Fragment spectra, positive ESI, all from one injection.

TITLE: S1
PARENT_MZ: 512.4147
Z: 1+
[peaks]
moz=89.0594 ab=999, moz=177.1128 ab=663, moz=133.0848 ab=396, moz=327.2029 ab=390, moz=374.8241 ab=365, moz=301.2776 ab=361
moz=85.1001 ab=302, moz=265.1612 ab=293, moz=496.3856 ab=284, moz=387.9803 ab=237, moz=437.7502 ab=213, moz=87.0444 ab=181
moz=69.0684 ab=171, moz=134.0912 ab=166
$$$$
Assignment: Composition C26H58NO8+; not identified further. Eluted at 3.6 min.

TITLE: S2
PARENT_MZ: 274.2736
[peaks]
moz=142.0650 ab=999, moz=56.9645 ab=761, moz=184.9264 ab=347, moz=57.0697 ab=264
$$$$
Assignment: Best ion formula, uncertain: C16H36NO2+. Eluted at 3.5 min.

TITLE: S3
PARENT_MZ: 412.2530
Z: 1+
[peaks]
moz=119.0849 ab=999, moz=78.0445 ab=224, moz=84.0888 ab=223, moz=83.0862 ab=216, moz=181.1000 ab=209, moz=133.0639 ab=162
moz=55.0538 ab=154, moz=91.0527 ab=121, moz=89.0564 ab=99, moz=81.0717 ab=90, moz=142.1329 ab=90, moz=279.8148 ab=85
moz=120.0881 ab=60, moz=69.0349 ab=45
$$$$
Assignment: Low-mass fragments fit 142.1329 C7H16N3+, 119.0849 C9H11+, 83.0862 C6H11+, 55.0538 C4H7+. Eluted at 3.6 min.

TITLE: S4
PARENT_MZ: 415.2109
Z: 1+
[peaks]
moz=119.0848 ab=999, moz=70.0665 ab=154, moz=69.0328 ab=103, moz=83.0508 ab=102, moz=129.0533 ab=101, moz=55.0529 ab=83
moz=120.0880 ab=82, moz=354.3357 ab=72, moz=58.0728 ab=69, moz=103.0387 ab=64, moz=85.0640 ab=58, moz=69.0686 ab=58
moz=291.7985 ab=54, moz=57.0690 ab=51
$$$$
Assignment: Low-mass fragments fit 119.0848 C9H11+, 103.0387 C4H7O3+, 57.0690 C4H9+. Eluted at 3.6 min.

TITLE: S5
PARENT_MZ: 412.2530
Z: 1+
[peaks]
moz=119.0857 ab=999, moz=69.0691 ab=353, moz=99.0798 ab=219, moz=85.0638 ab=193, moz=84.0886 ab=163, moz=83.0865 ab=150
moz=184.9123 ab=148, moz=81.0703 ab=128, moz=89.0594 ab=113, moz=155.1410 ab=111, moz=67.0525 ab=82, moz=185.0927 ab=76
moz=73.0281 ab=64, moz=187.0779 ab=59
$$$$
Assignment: Low-mass fragments fit 119.0857 C9H11+, 89.0594 C4H9O2+, 81.0703 C6H9+, 73.0281 C3H5O2+, 69.0691 C5H9+. Eluted at 3.5 min.

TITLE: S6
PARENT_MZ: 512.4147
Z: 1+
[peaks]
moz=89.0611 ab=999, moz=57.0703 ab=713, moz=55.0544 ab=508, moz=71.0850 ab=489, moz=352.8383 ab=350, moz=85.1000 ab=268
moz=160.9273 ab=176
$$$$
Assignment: Composition C26H58NO8+; not identified further. This scan alone may not settle the call. Eluted at 3.6 min.

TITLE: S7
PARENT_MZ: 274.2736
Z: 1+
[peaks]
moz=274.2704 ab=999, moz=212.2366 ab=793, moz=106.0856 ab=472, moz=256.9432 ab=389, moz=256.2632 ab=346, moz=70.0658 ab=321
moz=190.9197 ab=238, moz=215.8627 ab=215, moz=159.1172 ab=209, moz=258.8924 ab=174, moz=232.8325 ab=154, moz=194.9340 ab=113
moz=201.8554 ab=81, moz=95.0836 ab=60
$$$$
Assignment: Losses from the precursor: H2O to 256.2632. Low-mass fragments fit 106.0856 C4H12NO2+, 70.0658 C4H8N+. Commonly read as 70.0658 (proline immonium), though other structures fit. Eluted at 3.6 min.

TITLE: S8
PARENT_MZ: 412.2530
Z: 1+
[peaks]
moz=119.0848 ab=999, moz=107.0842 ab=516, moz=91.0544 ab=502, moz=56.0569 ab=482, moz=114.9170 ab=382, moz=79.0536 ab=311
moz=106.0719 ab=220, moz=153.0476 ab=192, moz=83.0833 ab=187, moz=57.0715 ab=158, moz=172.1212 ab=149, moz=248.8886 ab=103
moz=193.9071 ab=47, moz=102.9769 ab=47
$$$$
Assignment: Low-mass fragments fit 119.0848 C9H11+, 91.0544 C7H7+, 79.0536 C6H7+. Commonly read as 91.0544 (benzyl or tropylium), though other structures fit. Eluted at 3.5 min.

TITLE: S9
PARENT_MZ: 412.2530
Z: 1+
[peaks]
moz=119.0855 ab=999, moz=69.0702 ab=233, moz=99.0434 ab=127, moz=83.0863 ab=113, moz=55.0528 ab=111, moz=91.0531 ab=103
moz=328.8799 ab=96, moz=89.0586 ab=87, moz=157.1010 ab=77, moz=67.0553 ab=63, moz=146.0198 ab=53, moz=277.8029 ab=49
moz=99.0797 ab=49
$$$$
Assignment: Best ion formula, uncertain: C22H38NO4S+. Eluted at 3.6 min.
Peak formulas, by exact mass: 69.0702: C5H9+; 83.0863: C6H11+; 99.0434: C5H7O2+; 99.0797: C6H11O+; 119.0855: C9H11+; 157.1010: C12H13+
Chance of each structure for C22H37NO4S [M+H]+: 11% Cc1cc(C)c(S(=O)(=O)NC(CCC(CC(C)C)C(=O)O)C(C)(C)C)c(C)c1; 89% other

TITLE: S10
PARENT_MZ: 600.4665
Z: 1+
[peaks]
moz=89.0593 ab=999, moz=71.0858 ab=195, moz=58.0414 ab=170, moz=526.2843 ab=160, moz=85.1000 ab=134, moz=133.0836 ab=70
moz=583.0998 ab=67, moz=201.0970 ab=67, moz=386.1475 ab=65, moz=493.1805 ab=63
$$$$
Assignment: Likely Polidocanol, CCCCCCCCCCCCOCCOCCOCCOCCOCCOCCOCCOCCOCCO or a close isomer (C30H62O10, [M+NH4]+). Class: Organooxygen compounds. This scan alone may not settle the call. Eluted at 3.6 min.
Peak formulas, by exact mass: 71.0858: C5H11+; 89.0593: C4H9O2+
Chance of each structure for C30H62O10 [M+NH4]+: 81% Polidocanol, CCCCCCCCCCCCOCCOCCOCCOCCOCCOCCOCCOCCOCCO; 19% other

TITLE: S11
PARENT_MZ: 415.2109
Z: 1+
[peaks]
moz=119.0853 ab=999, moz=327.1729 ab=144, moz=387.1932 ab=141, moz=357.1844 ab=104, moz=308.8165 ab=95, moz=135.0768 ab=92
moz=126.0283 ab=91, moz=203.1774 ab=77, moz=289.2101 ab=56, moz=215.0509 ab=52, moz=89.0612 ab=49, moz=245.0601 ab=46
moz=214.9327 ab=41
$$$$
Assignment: Best ion formula, uncertain: C24H31O6+. This scan alone may not settle the call. Eluted at 3.5 min.
Peak formulas, by exact mass: 119.0853: C9H11+
Chance of each structure for C24H30O6 [M+H]+: 14% Austinoneol, C=C1C2(C)CC3=C(C)C4(C=CC(=O)OC4(C)C)CCC3(C)C1(C(=O)OC)C(=O)C2O; 4% Dimethyldibenzylidene sorbitol, Cc1ccc(C2OC3COC(c4ccc(C)c(C)c4)OC3C(C(O)CO)O2)cc1C; 82% other

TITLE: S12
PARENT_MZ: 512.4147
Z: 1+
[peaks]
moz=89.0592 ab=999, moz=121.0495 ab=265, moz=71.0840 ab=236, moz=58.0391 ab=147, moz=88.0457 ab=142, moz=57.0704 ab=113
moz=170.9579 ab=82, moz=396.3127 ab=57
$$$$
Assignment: C26H58NO8+; most likely C26H54O8 as [M+NH4]+. No structure assigned. Eluted at 3.6 min.
Peak formulas, by exact mass: 57.0704: C4H9+; 89.0592: C4H9O2+; 121.0495: C4H9O4+; 396.3127: C23H42NO4+
Chance of each structure for C26H54O8 [M+NH4]+: 30% Dodecylheptaglycol, CCCCCCCCCCCCOCCOCCOCCOCCOCCOCCOCCO; 5% CCCCCCCOCCOCCOCCOCCOCCOCCOCCOCCCCC; 3% CCCCCCOCCOCCOCCOCCOCCOCCOCCOCCCCCC; 62% other

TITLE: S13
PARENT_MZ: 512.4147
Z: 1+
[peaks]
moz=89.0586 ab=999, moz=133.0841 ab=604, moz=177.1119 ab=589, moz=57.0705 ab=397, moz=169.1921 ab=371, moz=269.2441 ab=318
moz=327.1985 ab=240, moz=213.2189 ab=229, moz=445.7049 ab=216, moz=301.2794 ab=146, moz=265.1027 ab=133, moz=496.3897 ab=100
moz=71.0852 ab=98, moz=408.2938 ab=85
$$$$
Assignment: Composition C26H58NO8+; not identified further. This scan alone may not settle the call. Eluted at 3.6 min.

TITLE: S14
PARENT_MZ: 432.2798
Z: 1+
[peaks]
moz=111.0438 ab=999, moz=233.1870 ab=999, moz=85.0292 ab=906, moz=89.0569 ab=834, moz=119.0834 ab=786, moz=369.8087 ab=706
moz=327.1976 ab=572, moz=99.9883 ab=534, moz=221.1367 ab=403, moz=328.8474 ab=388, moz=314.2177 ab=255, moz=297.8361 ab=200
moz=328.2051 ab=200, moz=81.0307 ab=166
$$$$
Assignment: Best ion formula, uncertain: C18H42NO10+. This scan alone may not settle the call. Much of the strong signal is not assigned to this ion. Eluted at 3.6 min.

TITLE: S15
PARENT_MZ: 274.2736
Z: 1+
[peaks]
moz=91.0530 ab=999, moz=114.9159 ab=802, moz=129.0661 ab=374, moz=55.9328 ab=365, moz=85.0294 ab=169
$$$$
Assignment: Best ion formula, uncertain: C16H36NO2+. Much of the strong signal is not assigned to this ion. Eluted at 3.6 min.

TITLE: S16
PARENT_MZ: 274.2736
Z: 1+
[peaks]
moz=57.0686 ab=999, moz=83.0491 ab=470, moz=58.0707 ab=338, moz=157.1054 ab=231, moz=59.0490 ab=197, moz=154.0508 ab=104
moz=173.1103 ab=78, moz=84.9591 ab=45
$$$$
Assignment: Best ion formula, uncertain: C16H36NO2+. Eluted at 3.5 min.

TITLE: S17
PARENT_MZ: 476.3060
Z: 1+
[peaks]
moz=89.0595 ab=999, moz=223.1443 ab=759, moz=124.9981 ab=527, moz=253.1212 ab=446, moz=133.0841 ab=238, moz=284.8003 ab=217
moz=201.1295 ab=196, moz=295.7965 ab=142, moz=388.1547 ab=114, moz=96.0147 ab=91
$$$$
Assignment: Best ion formula, uncertain: C20H46NO11+. This scan alone may not settle the call. Much of the strong signal is not assigned to this ion. Eluted at 3.5 min.

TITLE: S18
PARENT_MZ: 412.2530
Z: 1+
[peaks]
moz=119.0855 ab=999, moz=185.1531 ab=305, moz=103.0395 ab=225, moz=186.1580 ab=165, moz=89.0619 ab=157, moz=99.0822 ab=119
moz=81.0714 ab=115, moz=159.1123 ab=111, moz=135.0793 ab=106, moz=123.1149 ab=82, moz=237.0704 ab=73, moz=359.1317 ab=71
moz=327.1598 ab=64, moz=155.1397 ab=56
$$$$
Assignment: Low-mass fragments fit 119.0855 C9H11+, 103.0395 C4H7O3+. Eluted at 3.6 min.

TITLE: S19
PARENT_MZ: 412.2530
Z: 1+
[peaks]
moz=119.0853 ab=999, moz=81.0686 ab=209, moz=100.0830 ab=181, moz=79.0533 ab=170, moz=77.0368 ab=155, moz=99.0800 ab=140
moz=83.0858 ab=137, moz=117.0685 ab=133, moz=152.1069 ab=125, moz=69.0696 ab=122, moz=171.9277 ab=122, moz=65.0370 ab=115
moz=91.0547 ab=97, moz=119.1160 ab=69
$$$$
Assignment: Best ion formula, uncertain: C22H38NO4S+. This scan alone may not settle the call. Eluted at 3.5 min.
Peak formulas, by exact mass: 69.0696: C5H9+; 79.0533: C6H7+; 83.0858: C6H11+; 91.0547: C7H7+; 99.0800: C6H11O+; 119.0853: C9H11+; 152.1069: C9H14NO+

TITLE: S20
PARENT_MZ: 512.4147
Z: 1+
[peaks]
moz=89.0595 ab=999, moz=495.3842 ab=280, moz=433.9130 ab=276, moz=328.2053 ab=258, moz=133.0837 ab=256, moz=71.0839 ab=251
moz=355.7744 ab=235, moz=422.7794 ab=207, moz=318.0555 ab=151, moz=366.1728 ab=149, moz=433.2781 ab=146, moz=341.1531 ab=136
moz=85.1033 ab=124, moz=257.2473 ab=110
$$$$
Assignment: Composition C26H58NO8+; not identified further. This scan alone may not settle the call. Much of the strong signal is not assigned to this ion. Eluted at 3.6 min.

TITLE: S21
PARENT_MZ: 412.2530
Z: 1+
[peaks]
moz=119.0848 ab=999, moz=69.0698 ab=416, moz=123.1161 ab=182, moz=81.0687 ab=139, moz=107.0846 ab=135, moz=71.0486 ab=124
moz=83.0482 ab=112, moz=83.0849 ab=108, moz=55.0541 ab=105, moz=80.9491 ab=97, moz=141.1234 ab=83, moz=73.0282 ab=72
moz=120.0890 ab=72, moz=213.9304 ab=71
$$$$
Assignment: Best ion formula, uncertain: C22H38NO4S+. Eluted at 3.6 min.
Peak formulas, by exact mass: 55.0541: C4H7+; 69.0698: C5H9+; 71.0486: C4H7O+; 73.0282: C3H5O2+; 83.0482: C5H7O+; 83.0849: C6H11+; 107.0846: C8H11+; 119.0848: C9H11+; 123.1161: C9H15+

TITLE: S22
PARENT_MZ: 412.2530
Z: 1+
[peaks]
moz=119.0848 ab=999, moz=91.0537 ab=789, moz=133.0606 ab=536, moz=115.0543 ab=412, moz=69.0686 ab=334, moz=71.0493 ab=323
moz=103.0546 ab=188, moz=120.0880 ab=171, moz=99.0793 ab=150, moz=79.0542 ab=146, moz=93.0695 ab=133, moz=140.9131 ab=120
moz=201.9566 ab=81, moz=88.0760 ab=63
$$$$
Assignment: Low-mass fragments fit 119.0848 C9H11+, 115.0543 C9H7+, 103.0546 C8H7+, 93.0695 C7H9+, 91.0537 C7H7+, 88.0760 C4H10NO+, 79.0542 C6H7+, 71.0493 C4H7O+. Commonly read as 91.0537 (benzyl or tropylium), though other structures fit. Eluted at 3.6 min.

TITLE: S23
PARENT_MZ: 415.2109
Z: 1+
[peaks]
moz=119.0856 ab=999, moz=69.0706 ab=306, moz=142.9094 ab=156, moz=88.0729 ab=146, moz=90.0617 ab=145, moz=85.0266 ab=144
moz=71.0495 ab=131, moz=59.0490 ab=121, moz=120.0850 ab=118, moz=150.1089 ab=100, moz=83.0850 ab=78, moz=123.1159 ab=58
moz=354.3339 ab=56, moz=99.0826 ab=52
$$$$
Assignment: Best ion formula, uncertain: C24H31O6+. Eluted at 3.5 min.
Peak formulas, by exact mass: 59.0490: C3H7O+; 69.0706: C5H9+; 71.0495: C4H7O+; 83.0850: C6H11+; 119.0856: C9H11+; 123.1159: C9H15+

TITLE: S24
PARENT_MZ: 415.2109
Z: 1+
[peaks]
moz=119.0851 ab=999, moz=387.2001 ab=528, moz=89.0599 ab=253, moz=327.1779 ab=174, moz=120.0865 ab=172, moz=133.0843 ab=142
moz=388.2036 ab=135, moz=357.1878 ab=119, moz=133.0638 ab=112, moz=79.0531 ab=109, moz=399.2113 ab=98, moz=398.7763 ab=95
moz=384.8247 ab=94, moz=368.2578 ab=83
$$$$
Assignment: Best ion formula, uncertain: C24H31O6+. Eluted at 3.6 min.

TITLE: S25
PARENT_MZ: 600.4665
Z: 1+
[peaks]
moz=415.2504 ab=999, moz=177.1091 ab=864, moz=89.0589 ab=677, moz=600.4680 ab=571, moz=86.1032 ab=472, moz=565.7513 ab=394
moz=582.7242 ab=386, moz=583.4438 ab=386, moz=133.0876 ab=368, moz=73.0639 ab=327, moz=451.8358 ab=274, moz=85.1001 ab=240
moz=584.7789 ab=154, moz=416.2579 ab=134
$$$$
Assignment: Composition C30H66NO10+; not identified further. Eluted at 3.6 min.

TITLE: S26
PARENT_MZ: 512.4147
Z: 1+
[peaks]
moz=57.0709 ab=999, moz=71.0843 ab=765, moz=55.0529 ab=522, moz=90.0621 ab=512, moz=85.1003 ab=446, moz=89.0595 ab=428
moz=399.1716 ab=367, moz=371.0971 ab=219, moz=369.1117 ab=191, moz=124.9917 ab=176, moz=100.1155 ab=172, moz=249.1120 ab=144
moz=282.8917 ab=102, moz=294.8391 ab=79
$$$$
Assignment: Composition C26H58NO8+; not identified further. This scan alone may not settle the call. Eluted at 3.6 min.

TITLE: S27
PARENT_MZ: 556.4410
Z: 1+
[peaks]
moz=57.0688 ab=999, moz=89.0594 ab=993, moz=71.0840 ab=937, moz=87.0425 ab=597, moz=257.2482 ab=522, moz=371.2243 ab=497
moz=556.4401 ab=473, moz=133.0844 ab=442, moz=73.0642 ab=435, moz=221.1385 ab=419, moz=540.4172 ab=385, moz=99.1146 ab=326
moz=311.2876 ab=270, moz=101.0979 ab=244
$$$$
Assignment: Composition C28H62NO9+; not identified further. Eluted at 3.6 min.

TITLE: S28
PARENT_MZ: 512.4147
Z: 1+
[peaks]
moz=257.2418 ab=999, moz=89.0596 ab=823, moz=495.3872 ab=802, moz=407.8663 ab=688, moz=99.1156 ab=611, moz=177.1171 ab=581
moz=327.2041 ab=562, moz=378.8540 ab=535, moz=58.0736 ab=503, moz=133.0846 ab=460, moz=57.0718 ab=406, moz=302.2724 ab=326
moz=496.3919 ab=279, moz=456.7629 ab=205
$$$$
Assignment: C26H58NO8+; most likely C26H54O8 as [M+NH4]+. No structure assigned. Much of the strong signal is not assigned to this ion. Eluted at 3.6 min.

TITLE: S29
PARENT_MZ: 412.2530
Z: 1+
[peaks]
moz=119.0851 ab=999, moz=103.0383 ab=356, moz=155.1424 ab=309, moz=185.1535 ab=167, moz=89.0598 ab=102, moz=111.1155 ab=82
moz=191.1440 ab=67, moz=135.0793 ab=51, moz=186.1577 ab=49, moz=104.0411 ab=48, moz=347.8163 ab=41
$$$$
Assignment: Tentative formulas, best first: C18H38NO9+ (64% of fragment height). Low-mass fragments fit 119.0851 C9H11+, 103.0383 C4H7O3+, 89.0598 C4H9O2+. Eluted at 3.5 min.

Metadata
Source: Tunicata
Mass spectrometer: 6545 Q-TOF LC/MS
Preparation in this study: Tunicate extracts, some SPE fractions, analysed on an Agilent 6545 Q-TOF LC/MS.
Material: tunicate
Method: Agilent 6545 Q-TOF LC/MS
Title: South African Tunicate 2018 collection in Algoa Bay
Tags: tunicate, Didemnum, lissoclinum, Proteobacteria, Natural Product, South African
